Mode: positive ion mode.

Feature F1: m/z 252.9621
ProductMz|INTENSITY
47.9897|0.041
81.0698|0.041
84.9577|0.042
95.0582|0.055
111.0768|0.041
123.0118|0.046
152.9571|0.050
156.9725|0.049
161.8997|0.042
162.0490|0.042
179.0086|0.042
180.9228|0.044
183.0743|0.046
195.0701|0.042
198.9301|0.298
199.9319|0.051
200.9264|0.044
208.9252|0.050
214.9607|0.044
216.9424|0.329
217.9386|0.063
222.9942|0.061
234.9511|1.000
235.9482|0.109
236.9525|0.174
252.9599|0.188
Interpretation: Reads as inorganic or metal-containing ion. RT 81 s.

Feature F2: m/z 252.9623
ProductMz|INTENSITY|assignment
49.9696|0.056|
93.0685|0.050|
105.0739|0.063|
111.1190|0.046|
120.9656|0.046|C3H6Br+
123.0009|0.051|
123.0252|0.051|
128.9626|0.047|
156.9751|0.052|
161.0083|0.047|
161.9935|0.051|
165.9027|0.053|
166.0876|0.047|
174.9836|0.047|
176.9371|0.045|
180.9156|0.063|
180.9611|0.053|
184.9622|0.053|
194.0638|0.047|
198.9302|0.302|
199.9318|0.049|
200.0663|0.057|
200.9277|0.059|
208.0829|0.047|
216.9405|0.344|
217.9471|0.060|
218.9352|0.089|
230.9312|0.051|
231.0847|0.056|
234.9528|1.000|
235.9508|0.140|
236.9509|0.134|
238.9503|0.062|
248.9476|0.055|
251.0126|0.054|
252.9609|0.275|C7H11BrO3P+ (precursor)
Interpretation: Ion formula probably C7H11BrO3P+. RT 119 s.

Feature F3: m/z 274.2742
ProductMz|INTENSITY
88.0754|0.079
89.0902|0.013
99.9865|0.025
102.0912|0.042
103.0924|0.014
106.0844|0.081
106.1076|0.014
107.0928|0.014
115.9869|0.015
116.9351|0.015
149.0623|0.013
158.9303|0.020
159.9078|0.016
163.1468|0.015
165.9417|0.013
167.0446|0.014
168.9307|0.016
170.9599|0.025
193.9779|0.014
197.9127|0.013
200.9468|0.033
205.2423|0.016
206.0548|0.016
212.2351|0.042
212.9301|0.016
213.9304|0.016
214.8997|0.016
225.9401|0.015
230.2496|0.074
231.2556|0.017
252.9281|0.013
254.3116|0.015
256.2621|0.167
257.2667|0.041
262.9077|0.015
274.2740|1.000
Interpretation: The ion is C16H36NO2+. RT 316 s.

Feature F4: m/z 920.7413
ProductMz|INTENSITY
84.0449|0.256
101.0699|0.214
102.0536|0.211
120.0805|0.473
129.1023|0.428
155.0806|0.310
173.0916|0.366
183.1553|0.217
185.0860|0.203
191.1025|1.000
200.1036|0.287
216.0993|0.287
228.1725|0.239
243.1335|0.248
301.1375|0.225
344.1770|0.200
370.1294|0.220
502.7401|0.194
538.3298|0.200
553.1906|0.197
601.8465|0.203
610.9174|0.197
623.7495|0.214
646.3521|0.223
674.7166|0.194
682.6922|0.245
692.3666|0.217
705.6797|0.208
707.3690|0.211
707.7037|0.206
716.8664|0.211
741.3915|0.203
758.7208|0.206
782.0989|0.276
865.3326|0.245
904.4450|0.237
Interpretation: Small ions: 173.0916 C7H13N2O3+, 129.1023 C6H13N2O+, 120.0805 C8H10N+, 101.0699 C4H9N2O+, 84.0449 C4H6NO+. Often a marker: 120.0805 (phenylalanine immonium), 84.0449 (glutamate or glutamine fragment); isomers are possible. RT 299 s.

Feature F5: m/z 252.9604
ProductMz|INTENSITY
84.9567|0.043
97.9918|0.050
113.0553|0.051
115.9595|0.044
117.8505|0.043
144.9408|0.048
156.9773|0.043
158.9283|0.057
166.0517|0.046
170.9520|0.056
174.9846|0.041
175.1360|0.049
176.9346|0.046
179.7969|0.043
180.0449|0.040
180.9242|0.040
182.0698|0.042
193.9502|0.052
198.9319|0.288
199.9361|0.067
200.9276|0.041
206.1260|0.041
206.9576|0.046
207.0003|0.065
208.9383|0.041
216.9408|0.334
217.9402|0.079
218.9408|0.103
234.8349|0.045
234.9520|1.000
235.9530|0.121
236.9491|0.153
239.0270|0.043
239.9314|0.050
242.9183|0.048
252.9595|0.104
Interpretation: Reads as inorganic or metal-containing ion. RT 41 s.

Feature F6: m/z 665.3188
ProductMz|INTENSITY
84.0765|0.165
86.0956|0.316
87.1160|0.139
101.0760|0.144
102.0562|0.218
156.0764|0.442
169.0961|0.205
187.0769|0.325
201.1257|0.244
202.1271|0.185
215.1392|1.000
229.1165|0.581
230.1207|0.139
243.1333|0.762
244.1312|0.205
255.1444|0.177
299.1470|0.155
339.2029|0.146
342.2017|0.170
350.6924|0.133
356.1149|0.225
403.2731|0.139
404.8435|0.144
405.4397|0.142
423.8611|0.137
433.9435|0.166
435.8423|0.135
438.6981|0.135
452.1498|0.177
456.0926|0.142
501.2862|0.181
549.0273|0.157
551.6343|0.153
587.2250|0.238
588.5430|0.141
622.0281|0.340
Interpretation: Small ions: 87.1160 C6H15+, 86.0956 C5H12N+. Often a marker: 86.0956 (leucine or isoleucine immonium); isomers are possible. RT 202 s.

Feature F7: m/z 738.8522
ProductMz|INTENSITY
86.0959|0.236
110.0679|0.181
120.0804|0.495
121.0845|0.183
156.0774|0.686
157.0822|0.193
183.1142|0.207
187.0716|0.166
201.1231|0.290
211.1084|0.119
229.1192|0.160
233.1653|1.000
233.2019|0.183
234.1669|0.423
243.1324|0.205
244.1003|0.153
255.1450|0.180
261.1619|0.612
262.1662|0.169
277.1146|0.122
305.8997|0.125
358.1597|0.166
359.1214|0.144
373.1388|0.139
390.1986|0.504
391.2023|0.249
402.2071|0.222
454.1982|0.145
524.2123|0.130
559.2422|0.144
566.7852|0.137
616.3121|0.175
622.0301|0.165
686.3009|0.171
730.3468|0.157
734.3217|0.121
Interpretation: Small ions: 120.0804 C8H10N+, 86.0959 C5H12N+. Often a marker: 120.0804 (phenylalanine immonium), 86.0959 (leucine or isoleucine immonium); isomers are possible. RT 218 s.

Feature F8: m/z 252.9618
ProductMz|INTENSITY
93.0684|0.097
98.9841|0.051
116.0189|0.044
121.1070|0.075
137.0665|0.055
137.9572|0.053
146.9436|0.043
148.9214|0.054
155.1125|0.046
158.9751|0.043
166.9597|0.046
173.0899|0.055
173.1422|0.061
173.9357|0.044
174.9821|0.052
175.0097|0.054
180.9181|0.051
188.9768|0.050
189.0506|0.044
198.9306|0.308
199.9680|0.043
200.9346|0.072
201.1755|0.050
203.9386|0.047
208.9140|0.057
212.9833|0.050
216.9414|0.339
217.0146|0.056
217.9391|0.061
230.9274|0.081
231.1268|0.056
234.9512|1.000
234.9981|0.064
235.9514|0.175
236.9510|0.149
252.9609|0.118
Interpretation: Reads as inorganic or metal-containing ion. RT 44 s.

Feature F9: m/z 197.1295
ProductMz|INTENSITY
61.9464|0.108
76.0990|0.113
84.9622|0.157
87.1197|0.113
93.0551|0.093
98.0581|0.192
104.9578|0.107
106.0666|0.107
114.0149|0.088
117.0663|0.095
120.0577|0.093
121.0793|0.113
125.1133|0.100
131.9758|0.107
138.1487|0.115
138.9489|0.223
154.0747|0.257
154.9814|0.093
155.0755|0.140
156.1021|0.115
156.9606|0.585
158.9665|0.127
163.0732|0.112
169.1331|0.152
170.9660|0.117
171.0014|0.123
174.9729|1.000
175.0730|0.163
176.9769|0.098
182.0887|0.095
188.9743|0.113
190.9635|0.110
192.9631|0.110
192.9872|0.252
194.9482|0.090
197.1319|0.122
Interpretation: Neutral losses: C3H9NO2 to 106.0666. Small ions: 156.1021 C8H14NO2+. RT 325 s.

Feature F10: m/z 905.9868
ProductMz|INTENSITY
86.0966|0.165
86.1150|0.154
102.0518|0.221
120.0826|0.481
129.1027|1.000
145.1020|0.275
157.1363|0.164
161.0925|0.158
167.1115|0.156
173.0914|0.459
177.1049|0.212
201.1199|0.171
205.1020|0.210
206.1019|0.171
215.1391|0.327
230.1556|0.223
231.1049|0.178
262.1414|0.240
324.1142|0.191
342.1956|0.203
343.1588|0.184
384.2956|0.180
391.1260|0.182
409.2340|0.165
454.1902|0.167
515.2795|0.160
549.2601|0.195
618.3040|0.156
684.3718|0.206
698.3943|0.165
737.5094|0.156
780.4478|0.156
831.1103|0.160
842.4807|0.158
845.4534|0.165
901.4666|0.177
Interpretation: Small ions: 173.0914 C7H13N2O3+, 145.1020 C11H13+, 129.1027 C6H13N2O+, 86.0966 C5H12N+. Often a marker: 86.0966 (leucine or isoleucine immonium); isomers are possible. RT 336 s.

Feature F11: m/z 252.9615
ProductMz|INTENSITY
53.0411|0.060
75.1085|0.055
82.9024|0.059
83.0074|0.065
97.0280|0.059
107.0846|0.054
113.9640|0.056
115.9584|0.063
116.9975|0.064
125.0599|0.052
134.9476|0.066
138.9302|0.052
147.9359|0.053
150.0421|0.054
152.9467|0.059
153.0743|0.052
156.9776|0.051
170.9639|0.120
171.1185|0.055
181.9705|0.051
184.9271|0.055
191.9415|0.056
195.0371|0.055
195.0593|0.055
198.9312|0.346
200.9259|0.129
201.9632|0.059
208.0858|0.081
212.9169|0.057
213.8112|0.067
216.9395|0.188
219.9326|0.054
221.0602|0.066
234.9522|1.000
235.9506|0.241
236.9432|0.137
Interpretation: Reads as inorganic or metal-containing ion. RT 152 s.

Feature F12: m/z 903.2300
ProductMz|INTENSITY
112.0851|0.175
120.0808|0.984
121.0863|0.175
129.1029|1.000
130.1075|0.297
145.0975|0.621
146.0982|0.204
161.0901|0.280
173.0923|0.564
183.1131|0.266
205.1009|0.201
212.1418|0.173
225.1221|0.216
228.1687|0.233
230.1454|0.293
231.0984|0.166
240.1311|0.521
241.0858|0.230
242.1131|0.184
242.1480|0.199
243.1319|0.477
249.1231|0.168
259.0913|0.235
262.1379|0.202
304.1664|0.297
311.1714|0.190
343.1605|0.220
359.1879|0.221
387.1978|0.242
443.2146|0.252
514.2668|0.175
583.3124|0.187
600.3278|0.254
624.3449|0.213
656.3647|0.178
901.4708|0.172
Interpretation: Small ions: 129.1029 C6H13N2O+, 120.0808 C8H10N+. Often a marker: 120.0808 (phenylalanine immonium); isomers are possible. RT 382 s.

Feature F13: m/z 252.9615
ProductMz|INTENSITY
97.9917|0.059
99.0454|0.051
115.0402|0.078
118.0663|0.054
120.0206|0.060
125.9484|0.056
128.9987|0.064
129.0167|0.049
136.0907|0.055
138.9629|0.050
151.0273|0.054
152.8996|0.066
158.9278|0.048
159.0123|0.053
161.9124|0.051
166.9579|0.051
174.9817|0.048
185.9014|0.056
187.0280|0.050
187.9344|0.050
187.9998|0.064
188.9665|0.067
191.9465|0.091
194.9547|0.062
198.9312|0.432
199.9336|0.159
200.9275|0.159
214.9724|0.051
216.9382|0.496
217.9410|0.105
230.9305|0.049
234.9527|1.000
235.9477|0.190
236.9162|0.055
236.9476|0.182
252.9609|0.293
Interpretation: Reads as inorganic or metal-containing ion. RT 48 s.

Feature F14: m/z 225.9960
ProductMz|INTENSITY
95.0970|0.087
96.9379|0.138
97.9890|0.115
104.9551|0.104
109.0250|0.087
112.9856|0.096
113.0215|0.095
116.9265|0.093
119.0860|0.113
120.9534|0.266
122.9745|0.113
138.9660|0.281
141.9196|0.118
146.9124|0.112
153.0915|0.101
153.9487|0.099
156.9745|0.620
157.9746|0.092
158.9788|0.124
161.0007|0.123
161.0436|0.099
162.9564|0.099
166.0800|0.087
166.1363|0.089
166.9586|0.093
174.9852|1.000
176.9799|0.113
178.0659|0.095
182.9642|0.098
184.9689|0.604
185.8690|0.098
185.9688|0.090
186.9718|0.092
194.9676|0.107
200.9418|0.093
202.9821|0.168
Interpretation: Reads as inorganic or metal-containing ion. RT 119 s.

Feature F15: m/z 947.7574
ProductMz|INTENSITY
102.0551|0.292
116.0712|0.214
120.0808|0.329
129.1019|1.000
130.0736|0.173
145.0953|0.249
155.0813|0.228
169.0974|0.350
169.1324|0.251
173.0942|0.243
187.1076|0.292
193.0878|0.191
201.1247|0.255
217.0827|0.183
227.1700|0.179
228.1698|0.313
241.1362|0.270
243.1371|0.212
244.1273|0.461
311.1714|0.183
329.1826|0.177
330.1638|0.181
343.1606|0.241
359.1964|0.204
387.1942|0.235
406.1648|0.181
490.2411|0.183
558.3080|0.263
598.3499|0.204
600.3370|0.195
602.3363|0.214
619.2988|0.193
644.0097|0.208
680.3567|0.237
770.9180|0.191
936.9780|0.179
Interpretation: Small ions: 120.0808 C8H10N+, 116.0712 C5H10NO2+, 102.0551 C4H8NO2+. Often a marker: 120.0808 (phenylalanine immonium); isomers are possible. RT 332 s.

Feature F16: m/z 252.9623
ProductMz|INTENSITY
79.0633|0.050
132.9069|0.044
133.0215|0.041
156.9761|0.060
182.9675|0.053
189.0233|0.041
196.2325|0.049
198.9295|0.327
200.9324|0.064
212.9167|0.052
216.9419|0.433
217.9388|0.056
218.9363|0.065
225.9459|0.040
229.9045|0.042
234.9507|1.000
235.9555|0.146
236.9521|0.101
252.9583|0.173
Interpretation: Reads as inorganic or metal-containing ion. RT 83 s.

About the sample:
Mass spectrometer: maXis
Run type: blank
Method: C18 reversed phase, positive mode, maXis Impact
Data set: Metabolome vs Metagenome Project
Tags: Bacteria, ISS
